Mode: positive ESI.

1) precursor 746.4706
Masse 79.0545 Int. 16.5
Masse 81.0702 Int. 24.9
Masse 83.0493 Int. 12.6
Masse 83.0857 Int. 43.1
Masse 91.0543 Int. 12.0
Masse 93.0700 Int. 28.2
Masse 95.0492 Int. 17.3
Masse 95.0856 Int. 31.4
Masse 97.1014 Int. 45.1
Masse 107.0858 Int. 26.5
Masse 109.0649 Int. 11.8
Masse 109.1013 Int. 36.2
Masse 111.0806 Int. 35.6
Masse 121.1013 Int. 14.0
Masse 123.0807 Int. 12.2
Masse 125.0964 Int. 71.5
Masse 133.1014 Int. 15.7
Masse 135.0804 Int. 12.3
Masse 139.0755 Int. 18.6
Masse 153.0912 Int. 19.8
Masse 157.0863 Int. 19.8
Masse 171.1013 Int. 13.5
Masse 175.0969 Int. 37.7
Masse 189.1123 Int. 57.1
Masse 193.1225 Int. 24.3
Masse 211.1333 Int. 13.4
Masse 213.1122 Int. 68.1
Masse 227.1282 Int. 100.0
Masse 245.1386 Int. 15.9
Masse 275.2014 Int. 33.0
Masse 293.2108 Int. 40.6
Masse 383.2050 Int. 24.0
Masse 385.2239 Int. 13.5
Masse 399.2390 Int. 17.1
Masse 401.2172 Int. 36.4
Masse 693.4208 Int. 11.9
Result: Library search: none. Formula candidates: C38H68NO13+ 0.53. If C38H68NO13+: fragments: 693.4208 C38H61O11+, 401.2172 C20H33O8+, 399.2390 C21H35O7+, 385.2239 C20H33O7+, 293.2108 C18H29O3+, 275.2014 C18H27O2+, 245.1386 C12H21O5+, 227.1282 C12H19O4+, 213.1122 C11H17O4+, 211.1333 C12H19O3+, 193.1225 C12H17O2+, 189.1123 C9H17O4+, 175.0969 C8H15O4+, 171.1013 C9H15O3+, 157.0863 C8H13O3+, 153.0912 C9H13O2+, 139.0755 C8H11O2+, 111.0806 C7H11O+, 109.1013 C8H13+, 109.0649 C7H9O+, 107.0858 C8H11+, 97.1014 C7H13+, 95.0856 C7H11+, 95.0492 C6H7O+, 93.0700 C7H9+, 91.0543 C7H7+, 83.0857 C6H11+, 83.0493 C5H7O+, 81.0702 C6H9+, 79.0545 C6H7+. Retention 5.7 min.

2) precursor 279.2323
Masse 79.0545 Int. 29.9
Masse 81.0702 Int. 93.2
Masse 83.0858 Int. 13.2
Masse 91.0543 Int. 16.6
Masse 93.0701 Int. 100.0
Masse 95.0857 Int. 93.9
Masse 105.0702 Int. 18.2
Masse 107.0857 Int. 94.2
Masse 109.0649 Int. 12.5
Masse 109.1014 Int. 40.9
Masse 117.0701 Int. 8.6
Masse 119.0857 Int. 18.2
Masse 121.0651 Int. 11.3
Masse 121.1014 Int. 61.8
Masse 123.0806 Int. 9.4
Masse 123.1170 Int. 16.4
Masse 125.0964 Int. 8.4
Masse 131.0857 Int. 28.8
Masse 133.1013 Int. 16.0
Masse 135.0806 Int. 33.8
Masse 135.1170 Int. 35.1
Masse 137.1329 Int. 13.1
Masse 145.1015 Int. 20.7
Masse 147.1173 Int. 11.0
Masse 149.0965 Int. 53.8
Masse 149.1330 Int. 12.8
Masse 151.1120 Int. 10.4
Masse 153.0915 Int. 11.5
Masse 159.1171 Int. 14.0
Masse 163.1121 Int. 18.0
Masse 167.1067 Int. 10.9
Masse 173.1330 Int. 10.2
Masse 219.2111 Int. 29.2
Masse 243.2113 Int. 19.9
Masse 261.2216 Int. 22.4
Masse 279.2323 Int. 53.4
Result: Composition C18H31O2+; not identified further. Likely class: Fatty Acyls. Retention 5.7 min.
Annotated peaks: 279.2323 precursor; 261.2216 C18H29O+ loss of H2O; 243.2113 C18H27+ loss of 2 H2O; 219.2111 C16H27+ loss of C2H4O2; 167.1067 C10H15O2+; 163.1121 C11H15O+; 153.0915 C9H13O2+; 151.1120 C10H15O+; 149.1330 C11H17+; 149.0965 C10H13O+; 147.1173 C11H15+; 145.1015 C11H13+; 137.1329 C10H17+; 135.1170 C10H15+; 131.0857 C10H11+; 123.1170 C9H15+; 121.0651 C8H9O+; 119.0857 C9H11+; 117.0701 C9H9+; 109.1014 C8H13+; 109.0649 C7H9O+; 107.0857 C8H11+; 105.0702 C8H9+; 95.0857 C7H11+; 93.0701 C7H9+; 91.0543 C7H7+; 83.0858 C6H11+; 81.0702 C6H9+; 79.0545 C6H7+

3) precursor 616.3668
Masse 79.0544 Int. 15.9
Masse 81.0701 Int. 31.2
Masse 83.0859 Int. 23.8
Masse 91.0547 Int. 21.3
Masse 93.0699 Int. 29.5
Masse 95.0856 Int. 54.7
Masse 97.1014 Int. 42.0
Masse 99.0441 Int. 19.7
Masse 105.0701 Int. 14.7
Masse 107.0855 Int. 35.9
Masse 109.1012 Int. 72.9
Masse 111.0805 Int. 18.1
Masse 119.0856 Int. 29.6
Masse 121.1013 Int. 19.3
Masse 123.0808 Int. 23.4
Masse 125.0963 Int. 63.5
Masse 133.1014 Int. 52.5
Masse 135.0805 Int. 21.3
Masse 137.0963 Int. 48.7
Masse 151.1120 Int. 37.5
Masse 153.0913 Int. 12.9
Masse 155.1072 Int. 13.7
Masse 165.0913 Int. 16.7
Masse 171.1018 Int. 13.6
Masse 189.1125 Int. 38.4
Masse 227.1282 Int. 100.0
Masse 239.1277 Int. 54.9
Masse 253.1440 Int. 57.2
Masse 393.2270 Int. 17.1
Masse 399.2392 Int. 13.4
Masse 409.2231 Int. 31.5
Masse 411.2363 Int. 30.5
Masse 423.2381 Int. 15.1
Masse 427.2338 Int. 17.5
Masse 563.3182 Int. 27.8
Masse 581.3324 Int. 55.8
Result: Tentative composition C31H54NO11+. Retention 5.7 min.
Annotated peaks: 581.3324 C31H49O10+ loss of H2O + NH3; 427.2338 C22H35O8+; 423.2381 C23H35O7+; 409.2231 C22H33O7+; 399.2392 C21H35O7+; 393.2270 C22H33O6+; 253.1440 C14H21O4+; 239.1277 C13H19O4+; 227.1282 C12H19O4+; 189.1125 C9H17O4+; 171.1018 C9H15O3+; 165.0913 C10H13O2+; 155.1072 C9H15O2+; 153.0913 C9H13O2+; 151.1120 C10H15O+; 137.0963 C9H13O+; 119.0856 C9H11+; 111.0805 C7H11O+; 109.1012 C8H13+; 107.0855 C8H11+; 105.0701 C8H9+; 99.0441 C5H7O2+; 97.1014 C7H13+; 95.0856 C7H11+; 93.0699 C7H9+; 91.0547 C7H7+; 83.0859 C6H11+; 81.0701 C6H9+; 79.0544 C6H7+

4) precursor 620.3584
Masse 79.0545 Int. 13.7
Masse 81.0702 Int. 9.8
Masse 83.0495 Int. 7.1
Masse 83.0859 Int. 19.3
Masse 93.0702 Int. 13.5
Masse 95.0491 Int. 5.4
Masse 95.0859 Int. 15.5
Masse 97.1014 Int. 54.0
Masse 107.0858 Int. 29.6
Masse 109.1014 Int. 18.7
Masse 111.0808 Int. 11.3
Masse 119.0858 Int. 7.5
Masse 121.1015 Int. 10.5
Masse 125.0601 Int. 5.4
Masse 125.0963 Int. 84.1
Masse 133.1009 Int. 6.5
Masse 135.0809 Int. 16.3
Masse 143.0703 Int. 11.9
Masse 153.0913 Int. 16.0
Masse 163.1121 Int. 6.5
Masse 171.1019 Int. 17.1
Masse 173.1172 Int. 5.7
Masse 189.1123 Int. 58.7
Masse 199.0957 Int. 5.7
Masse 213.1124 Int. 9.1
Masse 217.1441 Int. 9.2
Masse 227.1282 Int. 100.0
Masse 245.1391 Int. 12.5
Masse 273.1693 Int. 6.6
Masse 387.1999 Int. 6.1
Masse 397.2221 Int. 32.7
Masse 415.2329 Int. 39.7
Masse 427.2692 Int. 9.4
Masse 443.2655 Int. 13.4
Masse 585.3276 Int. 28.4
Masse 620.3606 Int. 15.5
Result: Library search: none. Formula: undetermined. Fragments with one fitting formula: 171.1019 C9H15O3+, 163.1121 C11H15O+, 143.0703 C7H11O3+, 125.0601 C7H9O2+, 119.0858 C9H11+, 111.0808 C7H11O+, 109.1014 C8H13+, 107.0858 C8H11+, 97.1014 C7H13+, 95.0859 C7H11+, 95.0491 C6H7O+, 93.0702 C7H9+, 83.0859 C6H11+, 83.0495 C5H7O+, 81.0702 C6H9+, 79.0545 C6H7+. Retention 5.7 min.

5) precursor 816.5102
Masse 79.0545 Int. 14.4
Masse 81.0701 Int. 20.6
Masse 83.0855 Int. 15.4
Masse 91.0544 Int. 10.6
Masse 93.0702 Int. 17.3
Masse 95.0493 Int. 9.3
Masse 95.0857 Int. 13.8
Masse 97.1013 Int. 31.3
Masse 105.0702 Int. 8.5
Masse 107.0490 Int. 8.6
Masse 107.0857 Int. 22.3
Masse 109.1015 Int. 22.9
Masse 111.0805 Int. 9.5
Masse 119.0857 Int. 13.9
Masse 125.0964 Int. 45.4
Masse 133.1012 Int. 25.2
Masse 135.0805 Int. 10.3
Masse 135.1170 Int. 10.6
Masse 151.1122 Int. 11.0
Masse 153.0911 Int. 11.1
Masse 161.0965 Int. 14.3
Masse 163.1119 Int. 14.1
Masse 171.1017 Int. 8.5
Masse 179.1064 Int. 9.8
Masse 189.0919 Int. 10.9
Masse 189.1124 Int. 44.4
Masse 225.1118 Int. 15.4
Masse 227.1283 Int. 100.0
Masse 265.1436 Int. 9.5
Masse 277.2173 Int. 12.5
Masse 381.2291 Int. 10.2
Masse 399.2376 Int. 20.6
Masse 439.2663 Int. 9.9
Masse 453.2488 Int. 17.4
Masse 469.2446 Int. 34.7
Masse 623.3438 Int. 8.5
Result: Tentative composition C42H74NO14+. Retention 5.7 min.
Annotated peaks: 469.2446 C24H37O9+; 453.2488 C24H37O8+; 399.2376 C21H35O7+; 381.2291 C21H33O6+; 277.2173 C18H29O2+; 265.1436 C15H21O4+; 227.1283 C12H19O4+; 225.1118 C12H17O4+; 189.1124 C9H17O4+; 189.0919 C12H13O2+; 179.1064 C11H15O2+; 171.1017 C9H15O3+; 163.1119 C11H15O+; 161.0965 C11H13O+; 153.0911 C9H13O2+; 151.1122 C10H15O+; 135.1170 C10H15+; 119.0857 C9H11+; 111.0805 C7H11O+; 109.1015 C8H13+; 107.0857 C8H11+; 107.0490 C7H7O+; 105.0702 C8H9+; 97.1013 C7H13+; 95.0857 C7H11+; 95.0493 C6H7O+; 93.0702 C7H9+; 91.0544 C7H7+; 83.0855 C6H11+; 81.0701 C6H9+; 79.0545 C6H7+

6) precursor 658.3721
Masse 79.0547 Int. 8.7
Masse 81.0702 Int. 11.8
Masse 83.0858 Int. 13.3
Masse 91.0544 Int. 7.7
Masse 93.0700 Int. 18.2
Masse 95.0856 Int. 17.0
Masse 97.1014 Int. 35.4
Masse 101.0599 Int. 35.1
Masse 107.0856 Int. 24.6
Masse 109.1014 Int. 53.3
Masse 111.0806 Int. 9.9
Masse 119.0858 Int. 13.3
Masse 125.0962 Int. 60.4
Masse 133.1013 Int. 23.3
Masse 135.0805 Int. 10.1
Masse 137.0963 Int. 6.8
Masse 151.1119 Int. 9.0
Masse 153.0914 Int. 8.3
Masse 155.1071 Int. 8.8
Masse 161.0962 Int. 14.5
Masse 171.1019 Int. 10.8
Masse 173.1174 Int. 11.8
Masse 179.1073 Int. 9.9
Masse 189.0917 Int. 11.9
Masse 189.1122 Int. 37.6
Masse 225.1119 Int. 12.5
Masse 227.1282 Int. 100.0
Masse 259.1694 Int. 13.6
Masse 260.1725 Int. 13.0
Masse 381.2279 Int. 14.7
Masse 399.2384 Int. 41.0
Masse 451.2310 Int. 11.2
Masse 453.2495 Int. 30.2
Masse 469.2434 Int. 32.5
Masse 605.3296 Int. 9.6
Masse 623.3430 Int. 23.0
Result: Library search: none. Formula: undetermined. Fragments with one fitting formula: 173.1174 C9H17O3+, 171.1019 C9H15O3+, 155.1071 C9H15O2+, 151.1119 C10H15O+, 137.0963 C9H13O+, 119.0858 C9H11+, 111.0806 C7H11O+, 109.1014 C8H13+, 107.0856 C8H11+, 101.0599 C5H9O2+, 97.1014 C7H13+, 95.0856 C7H11+, 93.0700 C7H9+, 91.0544 C7H7+, 83.0858 C6H11+, 81.0702 C6H9+, 79.0547 C6H7+. Retention 5.7 min.

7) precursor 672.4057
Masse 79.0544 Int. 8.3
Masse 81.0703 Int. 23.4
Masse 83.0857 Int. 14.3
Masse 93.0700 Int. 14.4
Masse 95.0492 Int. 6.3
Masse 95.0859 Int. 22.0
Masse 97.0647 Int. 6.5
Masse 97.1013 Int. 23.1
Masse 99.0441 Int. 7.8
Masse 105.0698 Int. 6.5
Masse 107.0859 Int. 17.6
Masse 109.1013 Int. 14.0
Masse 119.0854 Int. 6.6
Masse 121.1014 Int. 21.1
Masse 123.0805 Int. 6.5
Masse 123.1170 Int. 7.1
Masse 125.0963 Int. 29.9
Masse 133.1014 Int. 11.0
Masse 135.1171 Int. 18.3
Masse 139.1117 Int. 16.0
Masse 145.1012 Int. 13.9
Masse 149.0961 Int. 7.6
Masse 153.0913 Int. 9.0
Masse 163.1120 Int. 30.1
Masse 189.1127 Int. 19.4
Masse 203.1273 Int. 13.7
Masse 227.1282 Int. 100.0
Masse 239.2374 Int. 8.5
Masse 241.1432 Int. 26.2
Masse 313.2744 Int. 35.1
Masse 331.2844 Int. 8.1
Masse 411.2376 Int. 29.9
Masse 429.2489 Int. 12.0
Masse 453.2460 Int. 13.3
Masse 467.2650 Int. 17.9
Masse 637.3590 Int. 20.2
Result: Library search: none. Formula: undetermined. Fragments with one fitting formula: 163.1120 C11H15O+, 149.0961 C10H13O+, 145.1012 C11H13+, 135.1171 C10H15+, 123.1170 C9H15+, 119.0854 C9H11+, 109.1013 C8H13+, 107.0859 C8H11+, 105.0698 C8H9+, 99.0441 C5H7O2+, 97.1013 C7H13+, 97.0647 C6H9O+, 95.0859 C7H11+, 95.0492 C6H7O+, 93.0700 C7H9+, 83.0857 C6H11+, 81.0703 C6H9+, 79.0544 C6H7+. Retention 5.7 min.

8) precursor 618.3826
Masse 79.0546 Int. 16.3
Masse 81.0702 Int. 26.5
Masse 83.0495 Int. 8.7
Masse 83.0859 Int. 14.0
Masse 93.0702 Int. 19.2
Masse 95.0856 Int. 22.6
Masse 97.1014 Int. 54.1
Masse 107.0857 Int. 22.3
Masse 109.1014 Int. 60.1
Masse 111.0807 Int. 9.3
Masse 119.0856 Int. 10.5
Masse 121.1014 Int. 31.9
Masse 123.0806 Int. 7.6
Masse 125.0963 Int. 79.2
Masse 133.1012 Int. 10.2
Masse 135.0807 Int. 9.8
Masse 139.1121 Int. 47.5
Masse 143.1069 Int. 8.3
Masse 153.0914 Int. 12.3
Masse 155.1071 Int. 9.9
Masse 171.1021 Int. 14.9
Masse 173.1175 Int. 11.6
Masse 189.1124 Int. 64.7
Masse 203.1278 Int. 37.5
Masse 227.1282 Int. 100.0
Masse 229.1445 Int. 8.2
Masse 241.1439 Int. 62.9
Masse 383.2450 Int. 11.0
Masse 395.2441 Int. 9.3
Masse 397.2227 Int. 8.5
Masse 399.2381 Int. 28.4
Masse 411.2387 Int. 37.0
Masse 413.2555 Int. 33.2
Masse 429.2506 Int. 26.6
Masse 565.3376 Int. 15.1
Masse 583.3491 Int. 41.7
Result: Tentative composition C31H56NO11+. Retention 5.7 min.
Annotated peaks: 583.3491 C31H51O10+ loss of H2O + NH3; 565.3376 C31H49O9+ loss of 2 H2O + NH3; 429.2506 C22H37O8+; 413.2555 C22H37O7+; 411.2387 C22H35O7+; 399.2381 C21H35O7+; 397.2227 C21H33O7+; 395.2441 C22H35O6+; 383.2450 C21H35O6+; 241.1439 C13H21O4+; 229.1445 C12H21O4+; 227.1282 C12H19O4+; 203.1278 C10H19O4+; 189.1124 C9H17O4+; 173.1175 C9H17O3+; 171.1021 C9H15O3+; 155.1071 C9H15O2+; 153.0914 C9H13O2+; 143.1069 C8H15O2+; 139.1121 C9H15O+; 119.0856 C9H11+; 111.0807 C7H11O+; 109.1014 C8H13+; 107.0857 C8H11+; 97.1014 C7H13+; 95.0856 C7H11+; 93.0702 C7H9+; 83.0859 C6H11+; 83.0495 C5H7O+; 81.0702 C6H9+; 79.0546 C6H7+

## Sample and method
Source given for the study: Homo sapiens
Acquired on: Q Exactive
Setting: house
Material: surface swab
Extract: ethanol
Dataset: Homechem LCMS data
Tags: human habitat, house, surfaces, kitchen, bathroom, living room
